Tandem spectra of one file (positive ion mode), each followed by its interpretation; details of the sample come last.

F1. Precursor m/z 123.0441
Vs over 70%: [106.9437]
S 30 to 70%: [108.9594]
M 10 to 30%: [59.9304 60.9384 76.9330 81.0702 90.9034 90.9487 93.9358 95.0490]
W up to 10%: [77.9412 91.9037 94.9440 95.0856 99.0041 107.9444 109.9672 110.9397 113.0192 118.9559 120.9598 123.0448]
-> Tentative composition C7H7O2+. Possibly formed in the source. Some main peaks are unassigned, so the spectrum may be mixed. The spectrum may be mixed. Retention 14.1 min. Energy setting: 32.

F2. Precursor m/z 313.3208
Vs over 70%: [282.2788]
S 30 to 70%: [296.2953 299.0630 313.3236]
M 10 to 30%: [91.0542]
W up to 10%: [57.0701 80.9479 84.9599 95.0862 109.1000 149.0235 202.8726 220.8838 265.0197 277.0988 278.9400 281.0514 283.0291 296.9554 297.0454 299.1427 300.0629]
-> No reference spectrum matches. Formula: undetermined. Losses from the precursor: NH3 to 296.2953, CH5N to 282.2788. Low-mass fragments fit 91.0542 C7H7+. The spectrum may be mixed. Retention 14.2 min. Energy setting: 32.

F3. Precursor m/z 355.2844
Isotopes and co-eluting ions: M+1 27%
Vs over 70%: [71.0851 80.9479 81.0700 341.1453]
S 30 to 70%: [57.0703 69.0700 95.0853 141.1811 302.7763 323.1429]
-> Tentative composition C21H39O4+. (p = 0.71). Retention 14.2 min. Energy setting: 32.
Annotated peaks: 57.0703 C4H9+; 69.0700 C5H9+; 71.0851 C5H11+; 81.0700 C6H9+; 95.0853 C7H11+

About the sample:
Source: Homo sapiens
MS platform: Thermo Q Exactive HF-X Orbitrap
Study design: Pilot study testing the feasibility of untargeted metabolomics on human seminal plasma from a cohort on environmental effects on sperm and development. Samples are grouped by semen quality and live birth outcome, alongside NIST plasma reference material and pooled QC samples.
Material: seminal plasma
Birth outcome: Not-live birth
Clinical group: normal semen quality
Sample: seminal quality: NSQ
Study: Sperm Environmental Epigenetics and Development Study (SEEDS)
